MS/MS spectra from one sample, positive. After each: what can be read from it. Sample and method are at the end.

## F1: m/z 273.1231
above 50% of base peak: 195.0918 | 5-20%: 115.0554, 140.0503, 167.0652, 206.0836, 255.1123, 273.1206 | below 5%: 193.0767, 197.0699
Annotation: [M+H]+ of C15H16N2O3; a weak lead is 4-(9H-Pyrido[3,4-b]indol-1-yl)-1,2,4-butanetriol, OCC(O)CC(O)c1nccc2c1[nH]c1ccccc12 or something close to it. Class: Harmala alkaloids. It comes off at 5.4 min.
Peak assignments: 115.0554 C9H7+ (loss of C6H10N2O3); 140.0503 C10H6N+ (loss of C5H11NO3); 193.0767 C13H9N2+ (loss of C2H8O3); 195.0918 C13H11N2+ (loss of C2H6O3); 255.1123 C15H15N2O2+ (loss of H2O); 273.1206 precursor
Possible structures for C15H16N2O3 [M+H]+ (probability): 4-(9H-Pyrido[3,4-b]indol-1-yl)-1,2,4-butanetriol, OCC(O)CC(O)c1nccc2c1[nH]c1ccccc12, p=0.21; OCC(O)C(O)Cc1nccc2c1[nH]c1ccccc12 (in silico), p=0.04; none of these, p=0.75

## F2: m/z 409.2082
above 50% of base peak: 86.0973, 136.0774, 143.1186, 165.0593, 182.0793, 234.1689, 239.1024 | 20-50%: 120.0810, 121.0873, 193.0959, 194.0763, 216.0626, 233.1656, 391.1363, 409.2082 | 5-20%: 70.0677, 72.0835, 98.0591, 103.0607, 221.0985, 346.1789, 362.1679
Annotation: C19H29N4O6+; most likely C19H28N4O6 as [M+H]+. No structure assigned. Class: Polypeptides. It comes off at 5.4 min.
Peak assignments: 86.0973 C5H12N+; 120.0810 C8H10N+; 143.1186 C7H15N2O+; 193.0959 C10H13N2O2+; 194.0763 C5H12N3O5+; 216.0626 C7H10N3O5+ (loss of C12H19NO); 233.1656 C14H21N2O+ (loss of C5H8N2O5); 239.1024 C11H15N2O4+ (loss of C8H14N2O2); 346.1789 C18H24N3O4+ (loss of CH5NO2); 409.2082 precursor

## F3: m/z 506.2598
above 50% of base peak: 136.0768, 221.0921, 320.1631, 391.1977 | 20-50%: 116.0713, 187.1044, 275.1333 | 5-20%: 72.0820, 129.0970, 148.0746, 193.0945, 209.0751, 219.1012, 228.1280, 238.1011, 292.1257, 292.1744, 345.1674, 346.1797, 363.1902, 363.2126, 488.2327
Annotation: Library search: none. Formula: undetermined. Small ions: 136.0768 C8H10NO+, 116.0713 C5H10NO2+, 72.0820 C4H10N+. It comes off at 5.4 min.

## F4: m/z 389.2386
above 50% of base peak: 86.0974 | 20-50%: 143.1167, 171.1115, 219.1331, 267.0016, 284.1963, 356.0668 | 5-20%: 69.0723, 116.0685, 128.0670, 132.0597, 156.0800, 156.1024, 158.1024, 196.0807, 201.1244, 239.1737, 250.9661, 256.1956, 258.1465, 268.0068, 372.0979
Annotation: Best ion formula, uncertain: C17H33N4O6+. It comes off at 5.4 min.
Peak assignments: 86.0974 C5H12N+; 143.1167 C7H15N2O+; 156.0800 C11H10N+; 156.1024 C8H14NO2+; 196.0807 C6H14NO6+ (loss of C11H19N3); 201.1244 C9H17N2O3+ (loss of C8H16N2O3); 219.1331 C9H19N2O4+ (loss of C8H14N2O2); 239.1737 C13H23N2O2+ (loss of C4H10N2O4); 284.1963 C14H26N3O3+ (loss of C3H7NO3)

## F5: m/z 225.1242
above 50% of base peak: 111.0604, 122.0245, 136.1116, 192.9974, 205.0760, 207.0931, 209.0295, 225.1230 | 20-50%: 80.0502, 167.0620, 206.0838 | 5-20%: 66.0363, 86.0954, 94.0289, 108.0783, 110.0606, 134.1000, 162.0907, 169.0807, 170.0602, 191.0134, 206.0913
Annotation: Best ion formula, uncertain: C11H17N2O3+. This spectrum alone may not be enough to confirm it. Some main peaks are unassigned, so the spectrum may be mixed. It comes off at 5.4 min.

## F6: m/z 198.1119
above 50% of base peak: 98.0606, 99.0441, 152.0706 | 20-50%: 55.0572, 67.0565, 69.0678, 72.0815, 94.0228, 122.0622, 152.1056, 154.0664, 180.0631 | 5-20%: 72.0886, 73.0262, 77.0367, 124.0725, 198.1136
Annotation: C10H16NO3+; most likely C10H15NO3 as [M+H]+. No structure assigned. It comes off at 5.4 min.

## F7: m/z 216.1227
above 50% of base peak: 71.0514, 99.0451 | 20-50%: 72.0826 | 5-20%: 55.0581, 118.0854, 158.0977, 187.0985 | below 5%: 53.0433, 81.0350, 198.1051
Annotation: Ion formula C10H18NO4+; adduct and structure open. Another ion of the same compound would help confirm this. It comes off at 5.4 min.

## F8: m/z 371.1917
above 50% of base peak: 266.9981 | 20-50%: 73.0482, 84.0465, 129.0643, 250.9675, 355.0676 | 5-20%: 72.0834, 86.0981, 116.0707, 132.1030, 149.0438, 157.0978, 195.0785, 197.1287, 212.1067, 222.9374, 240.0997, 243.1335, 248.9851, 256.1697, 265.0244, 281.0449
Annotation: Reads as siloxane background ion. It comes off at 5.4 min.

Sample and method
Source given for the study: vinegar
Instrument: Agilent 5977B,  TripleTOF5600
This injection: material: commercial vinegar
Title: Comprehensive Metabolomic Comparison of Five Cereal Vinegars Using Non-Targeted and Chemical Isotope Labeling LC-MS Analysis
